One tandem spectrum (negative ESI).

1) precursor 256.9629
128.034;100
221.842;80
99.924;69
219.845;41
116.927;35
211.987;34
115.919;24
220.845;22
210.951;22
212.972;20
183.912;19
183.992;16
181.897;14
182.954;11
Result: Likely inorganic or metal-containing ion. (p = 0.65) The spectrum may be mixed. Retention time: 2.2 min. Collision energy 40.

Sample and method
Source: Edwardsiella tarda
MS platform: Agilent 6470A
Preparation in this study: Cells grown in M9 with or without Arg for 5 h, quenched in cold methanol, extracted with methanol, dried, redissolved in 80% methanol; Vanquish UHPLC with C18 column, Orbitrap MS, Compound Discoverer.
Strain: ATCC 15947
Treatment: control (no arginine)
Medium: M9 minimal medium
Material: Bacterial cells
Time: 5 h
Data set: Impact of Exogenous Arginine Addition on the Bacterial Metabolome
